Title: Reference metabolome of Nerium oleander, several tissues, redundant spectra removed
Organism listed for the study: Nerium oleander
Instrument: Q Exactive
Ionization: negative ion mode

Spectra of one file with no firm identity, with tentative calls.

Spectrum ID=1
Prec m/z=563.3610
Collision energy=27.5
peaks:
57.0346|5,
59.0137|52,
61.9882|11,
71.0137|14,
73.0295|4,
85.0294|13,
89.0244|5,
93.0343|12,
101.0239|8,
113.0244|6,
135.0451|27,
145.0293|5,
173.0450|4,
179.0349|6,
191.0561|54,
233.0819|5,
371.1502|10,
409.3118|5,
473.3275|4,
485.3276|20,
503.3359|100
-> Fragments with one fitting formula: 113.0244 C5H5O3-, 101.0239 C4H5O3-, 93.0343 C6H5O-, 85.0294 C4H5O2-, 71.0137 C3H3O2-, 59.0137 C2H3O2-.

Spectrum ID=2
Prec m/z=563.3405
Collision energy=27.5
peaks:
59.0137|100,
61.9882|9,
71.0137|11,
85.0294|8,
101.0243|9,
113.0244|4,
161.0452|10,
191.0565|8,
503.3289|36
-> Fragments with one fitting formula: 101.0243 C4H5O3-, 85.0294 C4H5O2-, 71.0137 C3H3O2-, 59.0137 C2H3O2-.

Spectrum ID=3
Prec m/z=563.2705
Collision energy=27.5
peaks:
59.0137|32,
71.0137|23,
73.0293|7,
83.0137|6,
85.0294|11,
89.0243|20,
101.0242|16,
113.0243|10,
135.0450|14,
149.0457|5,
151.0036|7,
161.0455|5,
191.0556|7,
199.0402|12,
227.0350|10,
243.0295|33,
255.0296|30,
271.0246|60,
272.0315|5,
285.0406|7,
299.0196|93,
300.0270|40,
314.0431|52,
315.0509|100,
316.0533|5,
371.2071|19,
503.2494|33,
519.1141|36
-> Mass differences fit C2H4O2 to 503.2494. Fragments with one fitting formula: 149.0457 C5H9O5-, 113.0243 C5H5O3-, 101.0242 C4H5O3-, 89.0243 C3H5O3-, 85.0294 C4H5O2-, 83.0137 C4H3O2-, 73.0293 C3H5O2-, 71.0137 C3H3O2-, 59.0137 C2H3O2-. Commonly read as 89.0243 (lactate), though other structures fit. Formula candidates: C27H39N4O9- 0.12.

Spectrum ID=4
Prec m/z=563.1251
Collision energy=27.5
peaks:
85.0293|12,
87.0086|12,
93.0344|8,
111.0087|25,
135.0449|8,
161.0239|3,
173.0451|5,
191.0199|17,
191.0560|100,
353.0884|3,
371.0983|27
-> Formula candidates: C22H27O17- 0.80. If right, neutral C22H28O17, [M-H]-. Under C22H27O17-: assigned ions: 371.0983 C16H19O10-, 191.0560 C7H11O6-, 191.0199 C6H7O7-, 173.0451 C7H9O5-, 135.0449 C8H7O2-, 111.0087 C5H3O3-, 93.0344 C6H5O-, 87.0086 C3H3O3-, 85.0293 C4H5O2-.

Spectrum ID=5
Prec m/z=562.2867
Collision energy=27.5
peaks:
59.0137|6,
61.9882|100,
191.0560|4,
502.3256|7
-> Formula candidates: C26H44NO12- 0.60. Under C26H44NO12-: main product ions: 191.0560 C7H11O6-, 59.0137 C2H3O2-.

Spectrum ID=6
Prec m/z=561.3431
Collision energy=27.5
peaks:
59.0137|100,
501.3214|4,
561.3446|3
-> C32H49O8-; most likely C32H50O8 as [M-H]-. No structure assigned. Estimated probability 0.86.
Ranked candidates for C32H50O8 [M-H]-: Hemslecin A, CC(=O)OC(C)(C)CCC(=O)C(C)(O)C1C(O)CC2(C)C3CC=C4C(CC(O)C(O)C4(C)C)C3(C)C(=O)CC12C (0.22); none of these (0.78)
Fragment ions: 561.3446 C32H49O8- (precursor); 501.3214 C30H45O6- (loss of C2H4O2); 59.0137 C2H3O2-

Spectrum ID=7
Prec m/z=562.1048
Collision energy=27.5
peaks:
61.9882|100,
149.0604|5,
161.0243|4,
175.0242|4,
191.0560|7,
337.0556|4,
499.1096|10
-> Formula candidates: C21H24NO17- 0.59. Under C21H24NO17-: main product ions: 337.0556 C15H13O9-, 191.0560 C7H11O6-, 161.0243 C9H5O3-, 149.0604 C9H9O2-.

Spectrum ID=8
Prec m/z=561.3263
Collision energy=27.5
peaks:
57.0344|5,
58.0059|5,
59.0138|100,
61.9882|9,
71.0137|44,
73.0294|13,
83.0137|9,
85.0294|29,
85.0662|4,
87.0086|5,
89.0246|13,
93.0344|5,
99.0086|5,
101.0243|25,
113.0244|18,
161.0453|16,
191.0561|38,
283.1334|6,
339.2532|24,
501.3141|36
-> C28H49O11-; most likely C26H46O9 as [M+CH3COO]-. No structure assigned. Estimated probability 0.84.
Fragment ions: 339.2532 C20H35O4-; 283.1334 C18H19O3-; 191.0561 C7H11O6-; 161.0453 C6H9O5-; 113.0244 C5H5O3-; 101.0243 C4H5O3-; 99.0086 C4H3O3-; 93.0344 C6H5O-; 89.0246 C3H5O3-; 87.0086 C3H3O3-; 85.0662 C5H9O-; 85.0294 C4H5O2-; 83.0137 C4H3O2-; 73.0294 C3H5O2-; 71.0137 C3H3O2-; 59.0138 C2H3O2-; 57.0344 C3H5O-

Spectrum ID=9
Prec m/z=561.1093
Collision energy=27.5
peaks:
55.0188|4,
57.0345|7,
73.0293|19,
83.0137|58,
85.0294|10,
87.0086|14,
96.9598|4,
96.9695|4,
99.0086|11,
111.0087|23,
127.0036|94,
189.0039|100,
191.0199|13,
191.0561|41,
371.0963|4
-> Formula candidates: C22H25O17- 0.70; C33H22O7P- 0.19. If right, neutral C22H26O17, [M-H]-. Under C22H25O17-: assigned ions: 191.0561 C7H11O6-, 191.0199 C6H7O7-, 189.0039 C6H5O7-, 127.0036 C5H3O4-, 111.0087 C5H3O3-, 99.0086 C4H3O3-, 87.0086 C3H3O3-, 85.0294 C4H5O2-, 83.0137 C4H3O2-, 73.0293 C3H5O2-, 57.0345 C3H5O-.

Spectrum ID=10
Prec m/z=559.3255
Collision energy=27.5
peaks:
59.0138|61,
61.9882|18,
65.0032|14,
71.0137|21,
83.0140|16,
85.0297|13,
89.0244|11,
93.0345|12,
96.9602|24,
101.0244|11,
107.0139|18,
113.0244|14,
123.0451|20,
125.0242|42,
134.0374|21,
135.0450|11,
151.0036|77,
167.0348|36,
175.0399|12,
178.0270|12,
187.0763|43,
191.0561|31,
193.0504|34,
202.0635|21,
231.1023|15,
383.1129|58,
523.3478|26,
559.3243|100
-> Fragments with one fitting formula: 125.0242 C6H5O3-, 123.0451 C7H7O2-, 113.0244 C5H5O3-, 101.0244 C4H5O3-, 93.0345 C6H5O-, 89.0244 C3H5O3-, 85.0297 C4H5O2-, 83.0140 C4H3O2-, 71.0137 C3H3O2-, 59.0138 C2H3O2-. Commonly read as 113.0244 (hexuronic acid or hexose fragment), 93.0345 (phenolate), though other structures fit.

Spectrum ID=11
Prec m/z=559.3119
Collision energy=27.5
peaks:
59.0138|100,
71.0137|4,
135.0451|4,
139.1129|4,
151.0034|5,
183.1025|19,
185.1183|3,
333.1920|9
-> Ion formula probably C28H47O11-. Estimated probability 0.65.
Fragment ions: 333.1920 C16H29O7-; 183.1025 C10H15O3-; 139.1129 C9H15O-; 135.0451 C8H7O2-; 59.0138 C2H3O2-

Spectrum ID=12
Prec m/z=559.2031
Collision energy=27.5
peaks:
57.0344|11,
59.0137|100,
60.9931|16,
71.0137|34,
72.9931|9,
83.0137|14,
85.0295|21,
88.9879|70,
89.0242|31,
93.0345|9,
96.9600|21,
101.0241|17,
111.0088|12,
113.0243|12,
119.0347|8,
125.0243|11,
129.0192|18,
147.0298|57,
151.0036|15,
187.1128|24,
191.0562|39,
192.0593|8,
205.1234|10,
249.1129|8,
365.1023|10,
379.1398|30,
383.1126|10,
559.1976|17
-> C25H35O14-; most likely C25H36O14 as [M-H]-. No structure assigned. Estimated probability 0.78.
Fragment ions: 559.1976 C25H35O14- (precursor); 379.1398 C19H23O8-; 249.1129 C14H17O4-; 205.1234 C13H17O2-; 191.0562 C7H11O6-; 187.1128 C13H15O-; 147.0298 C5H7O5-; 129.0192 C5H5O4-; 125.0243 C6H5O3-; 119.0347 C4H7O4-; 113.0243 C5H5O3-; 111.0088 C5H3O3-; 101.0241 C4H5O3-; 93.0345 C6H5O-; 89.0242 C3H5O3-; 88.9879 C2HO4-; 85.0295 C4H5O2-; 83.0137 C4H3O2-; 72.9931 C2HO3-; 71.0137 C3H3O2-; 60.9931 CHO3-; 59.0137 C2H3O2-; 57.0344 C3H5O-

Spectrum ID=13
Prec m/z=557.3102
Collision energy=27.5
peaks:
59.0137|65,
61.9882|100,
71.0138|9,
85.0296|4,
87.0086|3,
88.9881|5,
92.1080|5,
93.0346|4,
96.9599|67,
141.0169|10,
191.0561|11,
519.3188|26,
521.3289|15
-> Fragments with one fitting formula: 71.0138 C3H3O2-, 59.0137 C2H3O2-.

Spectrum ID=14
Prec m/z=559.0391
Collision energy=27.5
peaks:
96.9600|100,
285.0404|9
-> Reads as inorganic or metal-containing ion. Estimated probability 0.80.

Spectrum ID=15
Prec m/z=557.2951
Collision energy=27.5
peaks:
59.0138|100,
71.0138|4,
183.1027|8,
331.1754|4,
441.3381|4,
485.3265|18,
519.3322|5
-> Ion formula probably C28H45O11-. Estimated probability 0.66.
Fragment ions: 183.1027 C10H15O3-; 71.0138 C3H3O2-; 59.0138 C2H3O2-

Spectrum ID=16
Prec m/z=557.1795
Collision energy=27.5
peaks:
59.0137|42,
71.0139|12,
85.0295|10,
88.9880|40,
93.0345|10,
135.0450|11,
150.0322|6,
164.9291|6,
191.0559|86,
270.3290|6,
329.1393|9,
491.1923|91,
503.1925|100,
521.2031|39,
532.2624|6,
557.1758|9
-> Ion formula probably C26H34ClO11-. Estimated probability 0.61.
Fragment ions: 557.1758 C26H34ClO11- (precursor); 521.2031 C26H33O11- (loss of HCl); 503.1925 C26H31O10- (loss of H3ClO); 491.1923 C25H31O10- (loss of CH3ClO); 329.1393 C19H21O5-; 191.0559 C7H11O6-; 135.0450 C8H7O2-; 93.0345 C6H5O-; 88.9880 C2HO4-; 85.0295 C4H5O2-; 71.0139 C3H3O2-; 59.0137 C2H3O2-

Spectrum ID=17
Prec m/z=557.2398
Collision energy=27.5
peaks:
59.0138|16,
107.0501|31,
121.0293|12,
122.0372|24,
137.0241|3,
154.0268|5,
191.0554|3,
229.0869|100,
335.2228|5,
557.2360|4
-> Fragments with one fitting formula: 107.0501 C7H7O-, 59.0138 C2H3O2-. Formula candidates: C30H37O10- 0.34.

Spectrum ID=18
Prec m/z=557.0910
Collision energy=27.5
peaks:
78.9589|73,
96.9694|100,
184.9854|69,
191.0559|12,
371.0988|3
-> Reads as inorganic or metal-containing ion. Estimated probability 0.65.

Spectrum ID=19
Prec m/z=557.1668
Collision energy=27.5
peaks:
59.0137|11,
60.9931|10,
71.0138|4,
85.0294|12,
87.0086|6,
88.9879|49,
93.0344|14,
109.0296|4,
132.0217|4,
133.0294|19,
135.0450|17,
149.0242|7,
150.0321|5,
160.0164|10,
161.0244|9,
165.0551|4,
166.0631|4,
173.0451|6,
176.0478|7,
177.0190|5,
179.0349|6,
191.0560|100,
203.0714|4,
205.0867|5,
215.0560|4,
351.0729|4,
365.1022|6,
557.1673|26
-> Fragments with one fitting formula: 93.0344 C6H5O-, 87.0086 C3H3O3-, 85.0294 C4H5O2-, 59.0137 C2H3O2-. Formula candidates: C28H29O12- 0.35.
